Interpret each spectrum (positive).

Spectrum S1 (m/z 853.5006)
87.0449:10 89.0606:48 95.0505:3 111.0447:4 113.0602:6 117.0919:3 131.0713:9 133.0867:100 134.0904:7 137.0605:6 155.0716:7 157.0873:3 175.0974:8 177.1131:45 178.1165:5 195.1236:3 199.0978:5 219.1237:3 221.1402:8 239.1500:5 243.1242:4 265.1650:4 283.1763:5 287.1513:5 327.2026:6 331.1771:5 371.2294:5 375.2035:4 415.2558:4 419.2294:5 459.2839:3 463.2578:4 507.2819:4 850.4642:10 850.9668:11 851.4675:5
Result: By mass alone: 89.0606 C4H9O2+, 87.0449 C4H7O2+. No confident formula. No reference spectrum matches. RT = 283 s

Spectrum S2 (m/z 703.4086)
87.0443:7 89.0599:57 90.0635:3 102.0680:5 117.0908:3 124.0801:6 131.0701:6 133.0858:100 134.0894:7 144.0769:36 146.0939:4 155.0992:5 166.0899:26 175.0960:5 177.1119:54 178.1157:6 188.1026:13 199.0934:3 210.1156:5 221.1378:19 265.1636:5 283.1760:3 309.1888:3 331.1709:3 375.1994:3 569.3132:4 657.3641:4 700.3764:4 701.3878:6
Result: By mass alone: 89.0599 C4H9O2+, 87.0443 C4H7O2+. No confident formula. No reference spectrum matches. RT = 286 s

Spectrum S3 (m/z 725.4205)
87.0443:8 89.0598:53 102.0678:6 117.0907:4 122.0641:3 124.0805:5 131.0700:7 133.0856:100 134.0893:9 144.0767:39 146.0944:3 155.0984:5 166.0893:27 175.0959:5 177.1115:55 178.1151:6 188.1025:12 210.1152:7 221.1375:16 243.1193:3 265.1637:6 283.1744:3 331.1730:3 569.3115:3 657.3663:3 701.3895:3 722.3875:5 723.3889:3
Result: By mass alone: 89.0598 C4H9O2+, 87.0443 C4H7O2+. No confident formula. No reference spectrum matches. RT = 288 s

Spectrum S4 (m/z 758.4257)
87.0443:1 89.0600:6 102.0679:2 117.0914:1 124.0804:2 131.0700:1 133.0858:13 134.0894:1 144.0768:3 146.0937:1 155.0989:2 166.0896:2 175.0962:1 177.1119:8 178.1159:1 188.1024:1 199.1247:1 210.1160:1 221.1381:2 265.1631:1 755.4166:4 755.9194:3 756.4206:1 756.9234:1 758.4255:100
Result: By mass alone: 89.0600 C4H9O2+, 87.0443 C4H7O2+. No confident formula. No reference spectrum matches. RT = 289 s

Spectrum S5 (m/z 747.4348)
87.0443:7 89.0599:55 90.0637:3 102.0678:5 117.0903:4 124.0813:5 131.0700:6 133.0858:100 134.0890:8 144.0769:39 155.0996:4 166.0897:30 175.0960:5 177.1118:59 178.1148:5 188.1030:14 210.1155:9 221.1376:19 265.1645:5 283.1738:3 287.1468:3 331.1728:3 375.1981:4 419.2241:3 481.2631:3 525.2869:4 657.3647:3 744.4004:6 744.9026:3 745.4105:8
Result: By mass alone: 89.0599 C4H9O2+, 87.0443 C4H7O2+. No confident formula. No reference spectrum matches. RT = 289 s

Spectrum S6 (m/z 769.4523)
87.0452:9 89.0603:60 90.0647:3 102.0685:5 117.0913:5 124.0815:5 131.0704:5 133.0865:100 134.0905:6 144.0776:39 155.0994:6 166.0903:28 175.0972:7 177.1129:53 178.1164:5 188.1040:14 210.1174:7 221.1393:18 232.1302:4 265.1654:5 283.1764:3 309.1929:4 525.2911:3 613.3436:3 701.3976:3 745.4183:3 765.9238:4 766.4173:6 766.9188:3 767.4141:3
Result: By mass alone: 89.0603 C4H9O2+, 87.0452 C4H7O2+. No confident formula. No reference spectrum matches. RT = 291 s

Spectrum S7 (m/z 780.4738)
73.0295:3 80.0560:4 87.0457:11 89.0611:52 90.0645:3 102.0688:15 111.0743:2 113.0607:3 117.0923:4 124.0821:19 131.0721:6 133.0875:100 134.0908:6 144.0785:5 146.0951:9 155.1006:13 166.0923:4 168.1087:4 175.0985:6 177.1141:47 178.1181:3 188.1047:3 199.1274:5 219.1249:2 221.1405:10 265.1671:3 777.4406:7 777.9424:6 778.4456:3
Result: By mass alone: 89.0611 C4H9O2+, 87.0457 C4H7O2+. No confident formula. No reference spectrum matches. RT = 292 s

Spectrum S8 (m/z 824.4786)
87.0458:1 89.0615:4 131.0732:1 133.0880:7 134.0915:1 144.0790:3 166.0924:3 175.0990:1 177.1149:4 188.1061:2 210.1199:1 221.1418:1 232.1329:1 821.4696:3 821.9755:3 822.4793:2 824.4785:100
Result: By mass alone: 89.0615 C4H9O2+, 87.0458 C4H7O2+. No confident formula. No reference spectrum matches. RT = 293 s

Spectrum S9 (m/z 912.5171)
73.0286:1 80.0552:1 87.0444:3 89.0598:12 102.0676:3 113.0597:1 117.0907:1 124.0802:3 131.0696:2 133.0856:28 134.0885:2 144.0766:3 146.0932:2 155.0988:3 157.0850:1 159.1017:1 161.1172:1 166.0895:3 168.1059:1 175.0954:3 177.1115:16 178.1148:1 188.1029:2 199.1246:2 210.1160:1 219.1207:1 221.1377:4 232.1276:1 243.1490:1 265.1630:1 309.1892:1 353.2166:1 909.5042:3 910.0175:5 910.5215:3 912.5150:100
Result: By mass alone: 89.0598 C4H9O2+, 87.0444 C4H7O2+. No confident formula. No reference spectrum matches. RT = 299 s

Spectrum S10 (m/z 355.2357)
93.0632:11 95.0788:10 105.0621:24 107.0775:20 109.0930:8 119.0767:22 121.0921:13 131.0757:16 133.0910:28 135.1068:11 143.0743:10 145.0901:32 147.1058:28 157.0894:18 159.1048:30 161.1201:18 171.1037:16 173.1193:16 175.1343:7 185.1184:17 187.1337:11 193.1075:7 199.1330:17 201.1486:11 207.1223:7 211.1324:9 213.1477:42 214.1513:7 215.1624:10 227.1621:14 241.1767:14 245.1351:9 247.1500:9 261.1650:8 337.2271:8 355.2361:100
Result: Precursor loses H2O to 337.2271. No confident formula. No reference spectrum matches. RT = 304 s

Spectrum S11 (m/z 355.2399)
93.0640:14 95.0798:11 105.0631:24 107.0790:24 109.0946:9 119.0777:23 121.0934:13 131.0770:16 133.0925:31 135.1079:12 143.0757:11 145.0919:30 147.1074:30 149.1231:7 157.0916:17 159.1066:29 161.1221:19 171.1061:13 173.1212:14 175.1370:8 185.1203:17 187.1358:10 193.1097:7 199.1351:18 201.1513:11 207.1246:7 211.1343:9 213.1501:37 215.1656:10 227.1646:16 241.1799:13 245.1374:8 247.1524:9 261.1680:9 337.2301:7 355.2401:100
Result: Precursor loses H2O to 337.2301. Tentative formulas, best first: C19H35N2O2S+ (score 0.16, explains 61%). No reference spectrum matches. RT = 306 s

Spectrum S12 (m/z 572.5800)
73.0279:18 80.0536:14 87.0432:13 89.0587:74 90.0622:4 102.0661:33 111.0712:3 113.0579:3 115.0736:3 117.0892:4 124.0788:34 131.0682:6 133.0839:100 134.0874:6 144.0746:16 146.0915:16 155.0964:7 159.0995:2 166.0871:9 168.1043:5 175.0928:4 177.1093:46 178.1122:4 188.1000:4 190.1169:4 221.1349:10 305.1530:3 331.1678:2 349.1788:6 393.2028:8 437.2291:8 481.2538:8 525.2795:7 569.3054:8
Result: By mass alone: 89.0587 C4H9O2+, 87.0432 C4H7O2+, 73.0279 C3H5O2+. No confident formula. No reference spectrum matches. RT = 310 s

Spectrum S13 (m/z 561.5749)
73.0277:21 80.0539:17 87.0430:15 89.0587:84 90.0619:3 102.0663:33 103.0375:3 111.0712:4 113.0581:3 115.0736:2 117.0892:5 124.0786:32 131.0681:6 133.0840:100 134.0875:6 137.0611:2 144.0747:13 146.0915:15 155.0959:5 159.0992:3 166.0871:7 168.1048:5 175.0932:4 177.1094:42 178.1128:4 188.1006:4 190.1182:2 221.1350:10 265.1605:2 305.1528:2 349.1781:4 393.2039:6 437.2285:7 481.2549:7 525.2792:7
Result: By mass alone: 89.0587 C4H9O2+, 87.0430 C4H7O2+, 73.0277 C3H5O2+. No confident formula. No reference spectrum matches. RT = 310 s

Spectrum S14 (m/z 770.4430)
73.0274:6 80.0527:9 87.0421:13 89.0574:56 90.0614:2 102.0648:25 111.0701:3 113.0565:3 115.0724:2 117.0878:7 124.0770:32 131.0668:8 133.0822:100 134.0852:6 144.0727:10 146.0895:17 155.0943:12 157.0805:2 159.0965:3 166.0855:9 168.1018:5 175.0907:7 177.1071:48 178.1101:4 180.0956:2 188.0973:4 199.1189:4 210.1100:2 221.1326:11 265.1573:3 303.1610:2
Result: By mass alone: 102.0648 C3H8N3O+, 73.0274 C3H5O2+. No confident formula. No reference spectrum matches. RT = 312 s

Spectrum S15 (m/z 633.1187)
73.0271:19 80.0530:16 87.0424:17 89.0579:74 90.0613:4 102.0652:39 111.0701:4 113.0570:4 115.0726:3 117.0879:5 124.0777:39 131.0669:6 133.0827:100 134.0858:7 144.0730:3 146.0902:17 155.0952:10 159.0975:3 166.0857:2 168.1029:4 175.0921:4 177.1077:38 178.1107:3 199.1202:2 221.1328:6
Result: By mass alone: 87.0424 C4H7O2+, 73.0271 C3H5O2+. No confident formula. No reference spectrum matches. RT = 316 s

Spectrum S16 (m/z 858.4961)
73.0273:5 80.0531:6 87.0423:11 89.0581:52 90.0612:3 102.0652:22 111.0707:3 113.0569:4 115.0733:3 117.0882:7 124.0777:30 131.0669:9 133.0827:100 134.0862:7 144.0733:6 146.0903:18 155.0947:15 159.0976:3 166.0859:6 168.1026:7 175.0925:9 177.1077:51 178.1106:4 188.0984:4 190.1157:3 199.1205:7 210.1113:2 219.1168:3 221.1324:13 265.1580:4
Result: By mass alone: 89.0581 C4H9O2+, 73.0273 C3H5O2+. No confident formula. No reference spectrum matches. RT = 316 s

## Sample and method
Organism or sample type: Homo sapiens
MS platform: maXis
Sample: extract: 90% ethanol, resuspended in 50% methanol; material: feces (swab extract); method: C18 RP-UHPLC, positive ESI, Bruker maXis Impact HD
Project: feeding study
Keywords: human, fecal, swab wash test
